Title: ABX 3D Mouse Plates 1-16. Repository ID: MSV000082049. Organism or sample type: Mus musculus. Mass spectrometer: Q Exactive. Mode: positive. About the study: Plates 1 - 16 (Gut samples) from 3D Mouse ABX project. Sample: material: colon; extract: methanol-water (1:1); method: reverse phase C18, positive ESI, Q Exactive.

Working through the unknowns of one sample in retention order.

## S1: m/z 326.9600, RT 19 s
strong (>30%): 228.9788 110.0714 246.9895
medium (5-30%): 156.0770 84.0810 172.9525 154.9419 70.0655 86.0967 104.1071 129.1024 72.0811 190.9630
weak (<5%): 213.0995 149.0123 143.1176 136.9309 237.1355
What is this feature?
Small ions: 110.0714 C5H8N3+, 104.1071 C5H14NO+, 86.0967 C5H12N+, 84.0810 C5H10N+, 72.0811 C4H10N+, 70.0655 C4H8N+. Possible markers: 110.0714 (histidine immonium), 84.0810 (lysine or pipecolate immonium).

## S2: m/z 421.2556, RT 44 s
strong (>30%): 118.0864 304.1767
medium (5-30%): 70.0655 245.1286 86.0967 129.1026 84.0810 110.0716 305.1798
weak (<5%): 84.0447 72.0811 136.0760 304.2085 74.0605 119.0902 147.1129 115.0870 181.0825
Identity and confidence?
Small ions: 129.1026 C6H13N2O+, 118.0864 C5H12NO2+, 110.0716 C5H8N3+, 86.0967 C5H12N+, 84.0810 C5H10N+, 70.0655 C4H8N+. Possible markers: 70.0655 (proline immonium).

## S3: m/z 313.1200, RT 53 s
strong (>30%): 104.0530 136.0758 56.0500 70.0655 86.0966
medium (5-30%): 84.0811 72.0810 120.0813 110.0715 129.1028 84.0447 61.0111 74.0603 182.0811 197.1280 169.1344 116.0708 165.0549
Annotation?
C14H21N2O4S+; most likely C14H20N2O4S as [M+H]+. No structure assigned. Estimated probability 0.89.
Peak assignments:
m/z 197.1280 C10H17N2O2+ loss of C4H4O2S
m/z 182.0811 C9H12NO3+ loss of C5H9NOS
m/z 169.1344 C9H17N2O+ loss of C5H4O3S
m/z 165.0549 C9H9O3+ loss of C5H12N2OS
m/z 136.0758 C8H10NO+ loss of C6H11NO3S
m/z 129.1028 C6H13N2O+ loss of C8H8O3S
m/z 120.0813 C8H10N+ loss of C6H11NO4S
m/z 116.0708 C5H10NO2+ loss of C9H11NO2S
m/z 104.0530 C4H10NS+
m/z 86.0966 C5H12N+
m/z 84.0811 C5H10N+
m/z 84.0447 C4H6NO+
m/z 74.0603 C3H8NO+
m/z 72.0810 C4H10N+
m/z 70.0655 C4H8N+
m/z 61.0111 C2H5S+
m/z 56.0500 C3H6N+
Chance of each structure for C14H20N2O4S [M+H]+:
Methionyl-tyrosine, CSCCC(N)C(=O)NC(Cc1ccc(O)cc1)C(=O)O, p=0.49
Tyr-Met, CSCCC(NC(=O)C(N)Cc1ccc(O)cc1)C(=O)O, p=0.04
something else, p=0.47

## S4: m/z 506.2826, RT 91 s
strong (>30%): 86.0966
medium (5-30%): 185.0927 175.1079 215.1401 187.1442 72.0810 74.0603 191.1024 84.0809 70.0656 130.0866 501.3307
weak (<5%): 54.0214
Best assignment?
Tentative composition C21H40N5O9+. Estimated probability 0.65.
Peak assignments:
m/z 215.1401 C10H19N2O3+
m/z 191.1024 C7H15N2O4+
m/z 187.1442 C9H19N2O2+
m/z 185.0927 C8H13N2O3+
m/z 175.1079 C7H15N2O3+
m/z 130.0866 C6H12NO2+
m/z 86.0966 C5H12N+
m/z 84.0809 C5H10N+
m/z 74.0603 C3H8NO+
m/z 72.0810 C4H10N+
m/z 70.0656 C4H8N+
Chance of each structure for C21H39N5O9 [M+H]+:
CC(C)CC(NC(=O)C(NC(=O)C(N)C(C)O)C(C)O)C(=O)NC(C(=O)NC(C)C(=O)O)C(C)O (in silico), p=0.11
something else, p=0.89

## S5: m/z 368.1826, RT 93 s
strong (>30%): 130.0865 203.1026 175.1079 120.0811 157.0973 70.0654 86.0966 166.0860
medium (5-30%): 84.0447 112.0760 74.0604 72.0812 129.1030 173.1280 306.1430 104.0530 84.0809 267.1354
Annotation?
[M+H]+ of C17H25N3O6; a weak lead is Thr-Thr-Phe, CC(O)C(N)C(=O)NC(C(=O)NC(Cc1ccccc1)C(=O)O)C(C)O or something close to it. Estimated probability 0.67.
Peak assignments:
m/z 203.1026 C8H15N2O4+ loss of C9H11NO2
m/z 175.1079 C7H15N2O3+ loss of C10H11NO3
m/z 173.1280 C8H17N2O2+ loss of C9H9NO4
m/z 166.0860 C9H12NO2+
m/z 157.0973 C7H13N2O2+
m/z 130.0865 C6H12NO2+
m/z 129.1030 C6H13N2O+
m/z 120.0811 C8H10N+
m/z 112.0760 C6H10NO+
m/z 86.0966 C5H12N+
m/z 84.0809 C5H10N+
m/z 84.0447 C4H6NO+
m/z 74.0604 C3H8NO+
m/z 72.0812 C4H10N+
m/z 70.0654 C4H8N+
Chance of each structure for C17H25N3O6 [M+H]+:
Thr-Thr-Phe, CC(O)C(N)C(=O)NC(C(=O)NC(Cc1ccccc1)C(=O)O)C(C)O, p=0.67
something else, p=0.33

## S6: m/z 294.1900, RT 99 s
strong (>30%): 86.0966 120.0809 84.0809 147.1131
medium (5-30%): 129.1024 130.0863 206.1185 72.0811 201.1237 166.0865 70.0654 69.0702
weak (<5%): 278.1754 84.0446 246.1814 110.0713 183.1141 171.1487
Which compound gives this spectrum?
Small ions: 147.1131 C6H15N2O2+, 130.0863 C6H12NO2+, 129.1024 C6H13N2O+, 120.0809 C8H10N+, 86.0966 C5H12N+, 84.0809 C5H10N+, 72.0811 C4H10N+, 70.0654 C4H8N+, 69.0702 C5H9+. Possible markers: 120.0809 (phenylalanine immonium), 86.0966 (leucine or isoleucine immonium), 84.0809 (lysine or pipecolate immonium).

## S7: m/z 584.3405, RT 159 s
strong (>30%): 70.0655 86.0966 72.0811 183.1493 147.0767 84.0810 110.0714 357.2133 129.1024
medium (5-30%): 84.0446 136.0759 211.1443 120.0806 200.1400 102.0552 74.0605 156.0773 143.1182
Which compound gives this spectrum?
Tentative composition C26H46N7O8+. Estimated probability 0.55.
Peak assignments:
m/z 357.2133 C16H29N4O5+
m/z 211.1443 C11H19N2O2+
m/z 200.1400 C9H18N3O2+
m/z 183.1493 C10H19N2O+
m/z 156.0773 C6H10N3O2+
m/z 147.0767 C5H11N2O3+
m/z 143.1182 C7H15N2O+
m/z 136.0759 C8H10NO+
m/z 129.1024 C6H13N2O+
m/z 120.0806 C8H10N+
m/z 110.0714 C5H8N3+
m/z 102.0552 C4H8NO2+
m/z 86.0966 C5H12N+
m/z 84.0810 C5H10N+
m/z 84.0446 C4H6NO+
m/z 74.0605 C3H8NO+
m/z 72.0811 C4H10N+
m/z 70.0655 C4H8N+

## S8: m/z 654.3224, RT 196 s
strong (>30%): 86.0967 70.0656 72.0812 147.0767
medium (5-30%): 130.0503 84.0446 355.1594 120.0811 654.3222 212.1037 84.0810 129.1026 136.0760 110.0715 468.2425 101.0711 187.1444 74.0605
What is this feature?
Tentative composition C30H45N7NaO8+. This ion alone may not settle the call. Estimated probability 0.73.
Peak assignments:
m/z 654.3222 C30H45N7NaO8+ precursor
m/z 468.2425 C19H35N5NaO7+ loss of C11H10N2O
m/z 355.1594 C13H24N4NaO6+
m/z 212.1037 C9H14N3O3+
m/z 187.1444 C9H19N2O2+
m/z 147.0767 C5H11N2O3+
m/z 136.0760 C8H10NO+
m/z 130.0503 C5H8NO3+
m/z 129.1026 C6H13N2O+
m/z 120.0811 C8H10N+
m/z 110.0715 C5H8N3+
m/z 101.0711 C4H9N2O+
m/z 86.0967 C5H12N+
m/z 84.0810 C5H10N+
m/z 84.0446 C4H6NO+
m/z 74.0605 C3H8NO+
m/z 72.0812 C4H10N+
m/z 70.0656 C4H8N+

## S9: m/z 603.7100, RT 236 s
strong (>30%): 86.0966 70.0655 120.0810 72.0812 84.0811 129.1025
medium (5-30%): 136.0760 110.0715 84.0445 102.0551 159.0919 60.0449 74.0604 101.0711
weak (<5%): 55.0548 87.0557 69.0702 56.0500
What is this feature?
Small ions: 159.0919 C10H11N2+, 136.0760 C8H10NO+, 129.1025 C6H13N2O+, 120.0810 C8H10N+, 110.0715 C5H8N3+, 102.0551 C4H8NO2+, 101.0711 C4H9N2O+, 86.0966 C5H12N+, 84.0811 C5H10N+, 84.0445 C4H6NO+, 74.0604 C3H8NO+, 72.0812 C4H10N+, 70.0655 C4H8N+, 60.0449 C2H6NO+. Possible markers: 136.0760 (tyrosine immonium), 120.0810 (phenylalanine immonium), 110.0715 (histidine immonium).

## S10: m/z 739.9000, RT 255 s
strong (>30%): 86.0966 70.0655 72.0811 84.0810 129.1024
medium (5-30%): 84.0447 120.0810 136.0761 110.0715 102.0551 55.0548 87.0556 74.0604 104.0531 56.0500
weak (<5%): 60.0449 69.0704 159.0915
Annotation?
Small ions: 136.0761 C8H10NO+, 129.1024 C6H13N2O+, 120.0810 C8H10N+, 110.0715 C5H8N3+, 102.0551 C4H8NO2+, 87.0556 C3H7N2O+, 86.0966 C5H12N+, 84.0810 C5H10N+, 84.0447 C4H6NO+, 74.0604 C3H8NO+, 72.0811 C4H10N+, 70.0655 C4H8N+, 56.0500 C3H6N+, 55.0548 C4H7+. Possible markers: 136.0761 (tyrosine immonium), 120.0810 (phenylalanine immonium), 110.0715 (histidine immonium).

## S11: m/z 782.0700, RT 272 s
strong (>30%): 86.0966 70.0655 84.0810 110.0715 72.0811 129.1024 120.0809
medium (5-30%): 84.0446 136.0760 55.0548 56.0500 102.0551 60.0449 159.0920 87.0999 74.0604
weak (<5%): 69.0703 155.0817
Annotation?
Small ions: 159.0920 C10H11N2+, 136.0760 C8H10NO+, 129.1024 C6H13N2O+, 120.0809 C8H10N+, 110.0715 C5H8N3+, 102.0551 C4H8NO2+, 86.0966 C5H12N+, 84.0810 C5H10N+, 84.0446 C4H6NO+, 74.0604 C3H8NO+, 72.0811 C4H10N+, 70.0655 C4H8N+, 60.0449 C2H6NO+, 56.0500 C3H6N+, 55.0548 C4H7+. Possible markers: 136.0760 (tyrosine immonium), 120.0809 (phenylalanine immonium), 110.0715 (histidine immonium).

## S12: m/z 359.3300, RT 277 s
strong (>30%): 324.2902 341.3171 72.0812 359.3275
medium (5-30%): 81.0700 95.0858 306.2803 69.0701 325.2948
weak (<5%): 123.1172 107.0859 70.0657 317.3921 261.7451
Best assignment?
Small ions: 95.0858 C7H11+, 81.0700 C6H9+, 72.0812 C4H10N+, 69.0701 C5H9+.

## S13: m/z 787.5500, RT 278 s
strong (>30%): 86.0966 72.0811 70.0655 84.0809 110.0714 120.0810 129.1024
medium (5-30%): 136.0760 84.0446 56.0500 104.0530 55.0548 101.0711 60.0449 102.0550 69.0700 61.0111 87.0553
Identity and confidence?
Small ions: 136.0760 C8H10NO+, 129.1024 C6H13N2O+, 120.0810 C8H10N+, 110.0714 C5H8N3+, 102.0550 C4H8NO2+, 101.0711 C4H9N2O+, 87.0553 C3H7N2O+, 86.0966 C5H12N+, 84.0809 C5H10N+, 84.0446 C4H6NO+, 72.0811 C4H10N+, 70.0655 C4H8N+, 69.0700 C5H9+, 60.0449 C2H6NO+, 56.0500 C3H6N+, 55.0548 C4H7+. Possible markers: 136.0760 (tyrosine immonium), 120.0810 (phenylalanine immonium), 110.0714 (histidine immonium).

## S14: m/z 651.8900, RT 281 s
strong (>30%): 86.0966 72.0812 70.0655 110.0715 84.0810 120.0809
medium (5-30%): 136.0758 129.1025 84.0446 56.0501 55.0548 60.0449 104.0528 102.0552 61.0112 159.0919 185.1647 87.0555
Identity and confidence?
Small ions: 159.0919 C10H11N2+, 136.0758 C8H10NO+, 129.1025 C6H13N2O+, 120.0809 C8H10N+, 110.0715 C5H8N3+, 102.0552 C4H8NO2+, 87.0555 C3H7N2O+, 86.0966 C5H12N+, 84.0810 C5H10N+, 84.0446 C4H6NO+, 72.0812 C4H10N+, 70.0655 C4H8N+, 60.0449 C2H6NO+, 56.0501 C3H6N+, 55.0548 C4H7+. Possible markers: 136.0758 (tyrosine immonium), 120.0809 (phenylalanine immonium), 110.0715 (histidine immonium).

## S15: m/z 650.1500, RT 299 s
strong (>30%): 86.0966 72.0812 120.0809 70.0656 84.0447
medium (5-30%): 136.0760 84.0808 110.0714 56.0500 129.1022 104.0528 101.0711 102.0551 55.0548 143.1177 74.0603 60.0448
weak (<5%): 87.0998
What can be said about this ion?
Small ions: 136.0760 C8H10NO+, 129.1022 C6H13N2O+, 120.0809 C8H10N+, 110.0714 C5H8N3+, 102.0551 C4H8NO2+, 101.0711 C4H9N2O+, 86.0966 C5H12N+, 84.0808 C5H10N+, 84.0447 C4H6NO+, 74.0603 C3H8NO+, 72.0812 C4H10N+, 70.0656 C4H8N+, 60.0448 C2H6NO+, 56.0500 C3H6N+, 55.0548 C4H7+. Possible markers: 136.0760 (tyrosine immonium), 120.0809 (phenylalanine immonium), 110.0714 (histidine immonium).

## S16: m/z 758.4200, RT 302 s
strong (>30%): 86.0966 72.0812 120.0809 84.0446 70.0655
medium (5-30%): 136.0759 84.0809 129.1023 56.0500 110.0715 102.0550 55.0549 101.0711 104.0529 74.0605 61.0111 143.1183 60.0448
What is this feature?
Small ions: 143.1183 C7H15N2O+, 136.0759 C8H10NO+, 129.1023 C6H13N2O+, 120.0809 C8H10N+, 110.0715 C5H8N3+, 102.0550 C4H8NO2+, 101.0711 C4H9N2O+, 86.0966 C5H12N+, 84.0809 C5H10N+, 84.0446 C4H6NO+, 74.0605 C3H8NO+, 72.0812 C4H10N+, 70.0655 C4H8N+, 60.0448 C2H6NO+, 56.0500 C3H6N+, 55.0549 C4H7+. Possible markers: 136.0759 (tyrosine immonium), 120.0809 (phenylalanine immonium), 110.0715 (histidine immonium).

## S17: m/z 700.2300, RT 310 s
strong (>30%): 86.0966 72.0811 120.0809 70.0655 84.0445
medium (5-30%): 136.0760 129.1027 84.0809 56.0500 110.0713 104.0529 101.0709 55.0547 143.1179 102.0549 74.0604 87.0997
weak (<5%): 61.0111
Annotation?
Small ions: 143.1179 C7H15N2O+, 136.0760 C8H10NO+, 129.1027 C6H13N2O+, 120.0809 C8H10N+, 110.0713 C5H8N3+, 102.0549 C4H8NO2+, 101.0709 C4H9N2O+, 86.0966 C5H12N+, 84.0809 C5H10N+, 84.0445 C4H6NO+, 74.0604 C3H8NO+, 72.0811 C4H10N+, 70.0655 C4H8N+, 56.0500 C3H6N+, 55.0547 C4H7+. Possible markers: 136.0760 (tyrosine immonium), 120.0809 (phenylalanine immonium), 86.0966 (leucine or isoleucine immonium). Formula candidates: C35H39N3NaO9S+ (97% of fragment height).

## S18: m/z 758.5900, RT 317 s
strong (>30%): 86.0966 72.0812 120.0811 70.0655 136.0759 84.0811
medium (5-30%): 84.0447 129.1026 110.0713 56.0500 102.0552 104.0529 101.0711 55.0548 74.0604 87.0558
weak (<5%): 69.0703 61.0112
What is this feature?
Small ions: 136.0759 C8H10NO+, 129.1026 C6H13N2O+, 120.0811 C8H10N+, 110.0713 C5H8N3+, 102.0552 C4H8NO2+, 101.0711 C4H9N2O+, 87.0558 C3H7N2O+, 86.0966 C5H12N+, 84.0811 C5H10N+, 84.0447 C4H6NO+, 74.0604 C3H8NO+, 72.0812 C4H10N+, 70.0655 C4H8N+, 56.0500 C3H6N+, 55.0548 C4H7+. Possible markers: 136.0759 (tyrosine immonium), 120.0811 (phenylalanine immonium), 110.0713 (histidine immonium). Formula candidates: C41H80N3O9+ (94% of fragment height).

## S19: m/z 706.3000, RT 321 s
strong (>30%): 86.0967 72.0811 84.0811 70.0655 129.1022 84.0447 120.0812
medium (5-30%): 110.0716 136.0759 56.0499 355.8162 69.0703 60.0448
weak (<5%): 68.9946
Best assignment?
Formula candidates: C28H49N3NaO16+ (96% of fragment height). If right, neutral C28H49N3O16, [M+Na]+. Under C28H49N3NaO16+: fragment formulas: 136.0759 C8H10NO+, 129.1022 C6H13N2O+, 120.0812 C8H10N+, 110.0716 C5H8N3+, 86.0967 C5H12N+, 84.0811 C5H10N+, 84.0447 C4H6NO+, 72.0811 C4H10N+, 70.0655 C4H8N+, 69.0703 C5H9+, 68.9946 CH2NaO2+, 60.0448 C2H6NO+, 56.0499 C3H6N+.

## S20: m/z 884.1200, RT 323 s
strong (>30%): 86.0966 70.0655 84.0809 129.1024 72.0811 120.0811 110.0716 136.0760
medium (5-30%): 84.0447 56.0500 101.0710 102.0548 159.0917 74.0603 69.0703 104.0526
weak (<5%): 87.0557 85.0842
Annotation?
Small ions: 159.0917 C10H11N2+, 136.0760 C8H10NO+, 129.1024 C6H13N2O+, 120.0811 C8H10N+, 110.0716 C5H8N3+, 102.0548 C4H8NO2+, 101.0710 C4H9N2O+, 86.0966 C5H12N+, 84.0809 C5H10N+, 84.0447 C4H6NO+, 74.0603 C3H8NO+, 72.0811 C4H10N+, 70.0655 C4H8N+, 69.0703 C5H9+, 56.0500 C3H6N+. Possible markers: 136.0760 (tyrosine immonium), 120.0811 (phenylalanine immonium), 110.0716 (histidine immonium).

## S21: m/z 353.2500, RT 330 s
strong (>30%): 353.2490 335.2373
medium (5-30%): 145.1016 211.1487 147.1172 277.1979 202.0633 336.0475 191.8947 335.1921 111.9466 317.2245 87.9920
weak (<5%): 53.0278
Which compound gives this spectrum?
Small ions: 147.1172 C11H15+, 145.1016 C11H13+.

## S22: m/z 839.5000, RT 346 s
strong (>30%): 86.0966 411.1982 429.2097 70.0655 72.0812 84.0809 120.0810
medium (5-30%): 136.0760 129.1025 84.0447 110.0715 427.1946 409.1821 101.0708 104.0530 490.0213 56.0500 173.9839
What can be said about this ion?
Small ions: 136.0760 C8H10NO+, 129.1025 C6H13N2O+, 120.0810 C8H10N+, 110.0715 C5H8N3+, 101.0708 C4H9N2O+, 86.0966 C5H12N+, 84.0809 C5H10N+, 84.0447 C4H6NO+, 72.0812 C4H10N+, 70.0655 C4H8N+, 56.0500 C3H6N+. Possible markers: 136.0760 (tyrosine immonium), 120.0810 (phenylalanine immonium), 110.0715 (histidine immonium).

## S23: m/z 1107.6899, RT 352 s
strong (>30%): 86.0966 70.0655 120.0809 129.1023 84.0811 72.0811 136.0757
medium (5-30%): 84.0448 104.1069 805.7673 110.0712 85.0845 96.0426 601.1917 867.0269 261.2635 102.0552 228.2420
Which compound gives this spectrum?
Small ions: 136.0757 C8H10NO+, 129.1023 C6H13N2O+, 120.0809 C8H10N+, 110.0712 C5H8N3+, 104.1069 C5H14NO+, 102.0552 C4H8NO2+, 86.0966 C5H12N+, 84.0811 C5H10N+, 84.0448 C4H6NO+, 72.0811 C4H10N+, 70.0655 C4H8N+. Possible markers: 136.0757 (tyrosine immonium), 120.0809 (phenylalanine immonium), 86.0966 (leucine or isoleucine immonium).

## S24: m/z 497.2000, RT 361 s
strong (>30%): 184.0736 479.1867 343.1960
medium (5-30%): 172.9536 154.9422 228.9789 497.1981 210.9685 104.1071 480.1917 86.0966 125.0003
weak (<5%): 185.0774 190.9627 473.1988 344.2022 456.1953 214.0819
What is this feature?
Small ions: 104.1071 C5H14NO+, 86.0966 C5H12N+.

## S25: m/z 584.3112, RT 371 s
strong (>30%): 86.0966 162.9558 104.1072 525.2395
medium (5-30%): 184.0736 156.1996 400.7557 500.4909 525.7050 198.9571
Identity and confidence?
Losses from the precursor: C3H9N to 525.2395. Small ions: 104.1072 C5H14NO+, 86.0966 C5H12N+. Possible markers: 104.1072 (choline).
